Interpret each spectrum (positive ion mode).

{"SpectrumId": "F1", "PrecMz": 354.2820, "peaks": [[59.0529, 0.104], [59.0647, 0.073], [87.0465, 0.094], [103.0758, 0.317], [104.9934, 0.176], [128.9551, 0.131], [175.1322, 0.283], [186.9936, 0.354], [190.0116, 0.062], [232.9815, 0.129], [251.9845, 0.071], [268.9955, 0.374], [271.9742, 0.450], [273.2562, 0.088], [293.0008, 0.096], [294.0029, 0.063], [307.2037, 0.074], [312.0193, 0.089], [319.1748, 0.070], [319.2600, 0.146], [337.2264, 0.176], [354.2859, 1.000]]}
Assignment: Ion formula probably C17H40NO6+. This spectrum alone may not be enough to confirm it. It comes off at 17.7 min.

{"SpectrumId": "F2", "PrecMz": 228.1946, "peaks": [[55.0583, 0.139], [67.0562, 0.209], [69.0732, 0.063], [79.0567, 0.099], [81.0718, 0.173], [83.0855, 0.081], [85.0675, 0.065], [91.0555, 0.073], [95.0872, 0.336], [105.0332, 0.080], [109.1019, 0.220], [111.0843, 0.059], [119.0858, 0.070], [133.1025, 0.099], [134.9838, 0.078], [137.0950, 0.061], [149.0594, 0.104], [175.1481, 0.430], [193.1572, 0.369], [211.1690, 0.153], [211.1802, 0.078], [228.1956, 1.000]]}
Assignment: The ion is C13H26NO2+. A better scan would help confirm this. It comes off at 18.2 min.

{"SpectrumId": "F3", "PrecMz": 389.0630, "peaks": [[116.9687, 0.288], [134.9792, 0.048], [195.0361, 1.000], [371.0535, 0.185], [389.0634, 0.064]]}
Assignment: Possibly a dimer of the ion at 195.0361. Precursor loses H2O to 371.0535. It comes off at 11.4 min.

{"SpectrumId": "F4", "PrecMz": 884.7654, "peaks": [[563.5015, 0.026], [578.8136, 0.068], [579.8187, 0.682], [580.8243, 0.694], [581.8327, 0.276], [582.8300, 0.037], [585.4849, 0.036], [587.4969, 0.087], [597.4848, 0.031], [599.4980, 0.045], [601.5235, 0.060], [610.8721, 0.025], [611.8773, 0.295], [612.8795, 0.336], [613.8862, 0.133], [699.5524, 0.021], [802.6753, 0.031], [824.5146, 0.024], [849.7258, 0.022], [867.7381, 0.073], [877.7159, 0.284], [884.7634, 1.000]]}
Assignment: Ion formula probably C56H102NO6+. It comes off at 10.2 min.

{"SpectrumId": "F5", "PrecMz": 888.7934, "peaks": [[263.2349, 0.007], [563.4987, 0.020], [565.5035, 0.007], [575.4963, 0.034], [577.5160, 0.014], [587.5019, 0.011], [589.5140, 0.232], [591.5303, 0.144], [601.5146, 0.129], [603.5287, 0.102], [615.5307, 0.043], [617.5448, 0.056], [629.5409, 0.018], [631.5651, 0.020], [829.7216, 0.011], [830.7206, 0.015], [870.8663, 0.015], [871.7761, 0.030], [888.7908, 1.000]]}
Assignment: Ion formula probably C56H104NO6+. The selected precursor is its M+2 isotope peak. It comes off at 10.6 min.

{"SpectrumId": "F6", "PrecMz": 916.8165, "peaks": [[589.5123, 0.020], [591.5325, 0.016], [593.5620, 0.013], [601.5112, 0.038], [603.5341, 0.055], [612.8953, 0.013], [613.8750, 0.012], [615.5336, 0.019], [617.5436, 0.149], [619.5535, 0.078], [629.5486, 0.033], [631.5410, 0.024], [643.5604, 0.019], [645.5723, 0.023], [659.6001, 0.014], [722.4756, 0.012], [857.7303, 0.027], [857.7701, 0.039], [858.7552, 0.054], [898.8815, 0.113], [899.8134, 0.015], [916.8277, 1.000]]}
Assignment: Ion formula probably C58H108NO6+. The selected precursor is its M+2 isotope peak. It comes off at 10.8 min.

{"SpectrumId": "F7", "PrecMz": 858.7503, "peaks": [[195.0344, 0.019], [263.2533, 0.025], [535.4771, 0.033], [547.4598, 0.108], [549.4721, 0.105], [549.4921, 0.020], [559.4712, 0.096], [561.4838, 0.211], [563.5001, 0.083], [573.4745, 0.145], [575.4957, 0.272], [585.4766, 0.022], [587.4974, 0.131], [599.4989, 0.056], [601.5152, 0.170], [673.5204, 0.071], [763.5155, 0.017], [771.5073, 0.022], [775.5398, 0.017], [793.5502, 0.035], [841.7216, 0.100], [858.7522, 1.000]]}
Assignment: The ion is C54H100NO6+. Class: Glycerolipids. It comes off at 10.2 min.
Assigned peaks: 858.7522 C54H100NO6+ precursor | 601.5152 C39H69O4+ | 573.4745 C36H63NO4+• | 563.5001 C36H67O4+ | 561.4838 C36H65O4+ | 559.4712 C36H63O4+ | 549.4721 C34H63NO4+• | 547.4598 C34H61NO4+•

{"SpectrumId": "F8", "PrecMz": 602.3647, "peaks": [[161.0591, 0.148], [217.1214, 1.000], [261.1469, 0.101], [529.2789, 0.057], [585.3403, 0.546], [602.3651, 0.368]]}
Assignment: Precursor loses NH3 to 585.3403. Candidate ion formulas, none certain: C34H52NO8+ (100% of fragment height); C29H52N3O10+ (100% of fragment height). The first would be C34H48O8 as [M+NH4]+. Under C34H52NO8+: main product ions: 585.3403 C34H49O8+, 529.2789 C30H41O8+, 261.1469 C16H21O3+, 217.1214 C14H17O2+, 161.0591 C10H9O2+. It comes off at 19.2 min.

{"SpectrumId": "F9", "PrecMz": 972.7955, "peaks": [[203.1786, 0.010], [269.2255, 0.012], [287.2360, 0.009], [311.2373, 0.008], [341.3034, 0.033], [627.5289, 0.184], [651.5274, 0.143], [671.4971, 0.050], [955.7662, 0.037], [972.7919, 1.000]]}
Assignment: Ion formula probably C61H107NNaO6+. Another ion of the same compound would help confirm this. It comes off at 10.4 min.
Assigned peaks: 972.7919 C61H107NNaO6+ precursor | 955.7662 C61H104NaO6+ (loss of NH3) | 671.4971 C43H68NaO4+ | 627.5289 C39H72NaO4+ | 341.3034 C21H41O3+ | 311.2373 C22H31O+ | 203.1786 C15H23+

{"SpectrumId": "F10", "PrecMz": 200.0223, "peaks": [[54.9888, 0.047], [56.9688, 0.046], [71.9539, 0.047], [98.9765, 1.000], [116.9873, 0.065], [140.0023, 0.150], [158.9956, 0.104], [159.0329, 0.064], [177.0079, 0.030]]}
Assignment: Reads as calcium adduct ion (CaC6H10NO4+). It comes off at 18.2 min.

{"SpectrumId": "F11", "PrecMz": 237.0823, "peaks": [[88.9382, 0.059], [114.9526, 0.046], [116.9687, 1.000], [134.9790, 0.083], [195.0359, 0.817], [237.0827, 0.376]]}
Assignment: Reads as calcium adduct ion (CaC8H21O3S+). It comes off at 11.3 min.

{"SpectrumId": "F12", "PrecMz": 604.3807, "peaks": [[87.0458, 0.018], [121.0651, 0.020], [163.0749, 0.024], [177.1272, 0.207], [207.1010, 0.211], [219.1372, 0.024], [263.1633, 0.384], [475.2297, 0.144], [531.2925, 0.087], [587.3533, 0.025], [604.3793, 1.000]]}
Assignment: Candidate ion formulas, none certain: C34H54NO8+ (88% of fragment height); C32H55NNaO8+ (93% of fragment height). Under C34H54NO8+: fragment formulas: 531.2925 C30H43O8+, 475.2297 C26H35O8+, 263.1633 C16H23O3+, 219.1372 C14H19O2+, 207.1010 C12H15O3+, 177.1272 C12H17O+, 163.0749 C10H11O2+, 121.0651 C8H9O+. It comes off at 19.2 min.

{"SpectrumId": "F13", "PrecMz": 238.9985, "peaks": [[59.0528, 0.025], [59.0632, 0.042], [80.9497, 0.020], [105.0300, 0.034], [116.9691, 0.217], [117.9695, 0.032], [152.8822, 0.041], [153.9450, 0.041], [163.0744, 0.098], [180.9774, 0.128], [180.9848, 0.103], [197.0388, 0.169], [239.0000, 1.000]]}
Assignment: Reads as calcium adduct ion (CaC4H11N2O5S+). It comes off at 10.8 min.

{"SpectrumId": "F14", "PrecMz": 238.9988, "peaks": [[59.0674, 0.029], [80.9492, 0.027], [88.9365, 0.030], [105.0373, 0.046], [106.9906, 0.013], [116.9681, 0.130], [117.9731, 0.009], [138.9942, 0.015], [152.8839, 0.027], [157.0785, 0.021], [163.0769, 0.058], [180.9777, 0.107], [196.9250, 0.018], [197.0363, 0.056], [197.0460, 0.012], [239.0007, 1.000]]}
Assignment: Reads as calcium adduct ion (CaC4H11N2O5S+). It comes off at 11.2 min.

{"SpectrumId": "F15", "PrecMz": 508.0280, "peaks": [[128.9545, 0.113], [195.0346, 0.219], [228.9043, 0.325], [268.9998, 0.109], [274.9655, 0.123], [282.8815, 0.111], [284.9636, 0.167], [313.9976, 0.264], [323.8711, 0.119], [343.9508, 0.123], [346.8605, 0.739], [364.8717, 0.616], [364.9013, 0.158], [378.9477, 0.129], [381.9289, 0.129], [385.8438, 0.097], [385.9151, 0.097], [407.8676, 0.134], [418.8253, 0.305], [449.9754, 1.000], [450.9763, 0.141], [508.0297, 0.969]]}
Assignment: Reads as inorganic or metal-containing ion. It comes off at 17.7 min.

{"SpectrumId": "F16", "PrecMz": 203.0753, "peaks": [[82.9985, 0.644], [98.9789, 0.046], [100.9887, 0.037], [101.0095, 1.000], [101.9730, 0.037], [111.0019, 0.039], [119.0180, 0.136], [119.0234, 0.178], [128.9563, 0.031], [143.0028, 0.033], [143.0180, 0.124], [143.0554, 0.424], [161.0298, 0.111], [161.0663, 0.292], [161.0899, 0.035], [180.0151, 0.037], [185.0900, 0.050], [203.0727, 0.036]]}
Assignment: Precursor loses C2H2O to 161.0663, C3H6 to 161.0298, C2H4O2 to 143.0554. It comes off at 18.6 min.

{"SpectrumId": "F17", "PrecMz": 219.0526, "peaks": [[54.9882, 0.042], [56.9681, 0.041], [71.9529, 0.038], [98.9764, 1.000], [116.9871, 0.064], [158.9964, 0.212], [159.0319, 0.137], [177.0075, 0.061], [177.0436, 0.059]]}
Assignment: Reads as metal adduct ion. It comes off at 18.1 min.

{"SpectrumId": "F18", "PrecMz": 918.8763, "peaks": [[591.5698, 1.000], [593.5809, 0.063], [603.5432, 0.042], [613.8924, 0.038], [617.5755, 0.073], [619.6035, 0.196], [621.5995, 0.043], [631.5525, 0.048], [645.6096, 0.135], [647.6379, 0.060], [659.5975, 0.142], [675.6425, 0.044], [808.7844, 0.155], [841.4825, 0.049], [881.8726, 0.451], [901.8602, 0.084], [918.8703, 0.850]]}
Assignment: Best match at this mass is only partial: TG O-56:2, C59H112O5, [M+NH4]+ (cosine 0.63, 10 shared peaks). It comes off at 11.6 min.

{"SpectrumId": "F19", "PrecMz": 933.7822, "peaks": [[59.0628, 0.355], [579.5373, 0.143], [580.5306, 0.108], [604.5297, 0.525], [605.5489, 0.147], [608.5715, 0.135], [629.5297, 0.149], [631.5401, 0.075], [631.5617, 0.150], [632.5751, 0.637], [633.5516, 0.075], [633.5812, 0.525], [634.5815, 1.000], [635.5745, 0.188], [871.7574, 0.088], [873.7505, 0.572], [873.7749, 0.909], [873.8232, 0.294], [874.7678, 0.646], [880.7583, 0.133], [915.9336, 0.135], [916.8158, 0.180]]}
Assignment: The ion is C59H106NaO6+. Another ion of the same compound would help confirm this. It comes off at 10.9 min.

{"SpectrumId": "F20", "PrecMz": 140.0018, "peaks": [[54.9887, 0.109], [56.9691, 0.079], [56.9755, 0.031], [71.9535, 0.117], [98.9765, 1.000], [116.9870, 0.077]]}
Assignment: Reads as inorganic or metal-containing ion. It comes off at 18.4 min.

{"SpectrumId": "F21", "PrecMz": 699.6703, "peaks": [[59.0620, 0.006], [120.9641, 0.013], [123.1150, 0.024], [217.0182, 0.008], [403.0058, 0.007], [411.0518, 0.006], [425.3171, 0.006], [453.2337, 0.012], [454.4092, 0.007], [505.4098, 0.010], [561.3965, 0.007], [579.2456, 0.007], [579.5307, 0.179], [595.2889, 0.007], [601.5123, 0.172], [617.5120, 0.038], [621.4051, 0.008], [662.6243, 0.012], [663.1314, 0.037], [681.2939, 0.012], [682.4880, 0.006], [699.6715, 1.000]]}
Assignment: Reads as inorganic or metal-containing ion. It comes off at 12.2 min.

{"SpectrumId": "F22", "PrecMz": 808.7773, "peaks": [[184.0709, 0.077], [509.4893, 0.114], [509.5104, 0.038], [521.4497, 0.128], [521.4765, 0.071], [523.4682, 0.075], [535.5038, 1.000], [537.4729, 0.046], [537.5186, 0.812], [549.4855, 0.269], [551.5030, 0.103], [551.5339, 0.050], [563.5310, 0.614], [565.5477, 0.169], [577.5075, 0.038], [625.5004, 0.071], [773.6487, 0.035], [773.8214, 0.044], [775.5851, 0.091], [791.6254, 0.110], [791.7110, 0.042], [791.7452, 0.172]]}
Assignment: Ion formula probably C51H102NO5+. A better scan would help confirm this. It comes off at 10.8 min.

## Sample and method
Species: Mus musculus
Material: Retina
Genotype: db/db diabetic
Health: diabetic
Method: positive ion mode
Dataset: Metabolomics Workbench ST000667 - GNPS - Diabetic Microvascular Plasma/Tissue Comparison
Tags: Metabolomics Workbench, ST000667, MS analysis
